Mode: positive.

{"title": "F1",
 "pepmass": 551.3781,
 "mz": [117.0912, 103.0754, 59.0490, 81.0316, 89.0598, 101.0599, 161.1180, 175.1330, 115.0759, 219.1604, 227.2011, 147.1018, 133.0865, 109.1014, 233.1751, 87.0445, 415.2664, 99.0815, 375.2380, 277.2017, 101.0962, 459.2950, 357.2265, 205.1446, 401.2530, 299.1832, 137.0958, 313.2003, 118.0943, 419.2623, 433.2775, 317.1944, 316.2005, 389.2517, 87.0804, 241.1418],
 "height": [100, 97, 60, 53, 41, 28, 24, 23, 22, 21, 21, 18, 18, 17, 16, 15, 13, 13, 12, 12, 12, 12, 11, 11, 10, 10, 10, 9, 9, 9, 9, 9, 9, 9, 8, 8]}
By mass alone: 161.1180 C8H17O3+, 147.1018 C7H15O3+, 133.0865 C6H13O3+, 117.0912 C6H13O2+, 115.0759 C6H11O2+, 109.1014 C8H13+, 103.0754 C5H11O2+, 101.0962 C6H13O+, 101.0599 C5H9O2+, 89.0598 C4H9O2+, 87.0804 C5H11O+, 87.0445 C4H7O2+, 59.0490 C3H7O+. tR 24.9 min.

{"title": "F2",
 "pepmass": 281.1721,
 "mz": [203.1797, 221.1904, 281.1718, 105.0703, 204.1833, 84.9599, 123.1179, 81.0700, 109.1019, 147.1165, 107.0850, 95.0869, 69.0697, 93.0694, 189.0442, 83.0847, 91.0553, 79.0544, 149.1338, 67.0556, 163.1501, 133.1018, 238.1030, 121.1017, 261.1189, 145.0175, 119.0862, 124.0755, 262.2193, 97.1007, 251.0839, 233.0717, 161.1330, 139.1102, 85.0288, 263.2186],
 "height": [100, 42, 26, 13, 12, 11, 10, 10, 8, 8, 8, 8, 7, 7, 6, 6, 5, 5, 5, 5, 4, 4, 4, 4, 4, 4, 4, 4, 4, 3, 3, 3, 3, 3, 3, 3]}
Ion formula probably C14H26NaO4+. The call may need more than this one scan. tR 24.7 min.

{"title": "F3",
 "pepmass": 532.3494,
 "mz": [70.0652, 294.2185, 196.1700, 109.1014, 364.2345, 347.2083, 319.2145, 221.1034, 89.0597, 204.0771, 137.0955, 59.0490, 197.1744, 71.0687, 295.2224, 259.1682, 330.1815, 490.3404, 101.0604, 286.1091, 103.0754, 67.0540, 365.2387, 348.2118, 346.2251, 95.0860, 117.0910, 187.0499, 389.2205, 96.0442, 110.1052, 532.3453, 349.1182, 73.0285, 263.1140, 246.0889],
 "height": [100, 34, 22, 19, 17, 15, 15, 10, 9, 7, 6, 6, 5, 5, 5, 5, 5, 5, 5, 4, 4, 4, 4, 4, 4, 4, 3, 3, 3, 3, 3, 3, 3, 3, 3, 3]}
By mass alone: 109.1014 C8H13+, 89.0597 C4H9O2+, 70.0652 C4H8N+, 59.0490 C3H7O+. tR 24.8 min.

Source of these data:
Source: Streptomyces
Acquired on: maXis
Study design: Paired omics dataset of Pseudomonas, Streptomyces and Nocardia strains grown in different media, with medium controls and blanks. Metabolites were profiled by LC-MS for molecular networking.
Preparation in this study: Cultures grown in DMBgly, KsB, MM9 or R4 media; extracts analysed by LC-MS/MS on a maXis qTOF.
Medium: R4
Strain: SW4
Data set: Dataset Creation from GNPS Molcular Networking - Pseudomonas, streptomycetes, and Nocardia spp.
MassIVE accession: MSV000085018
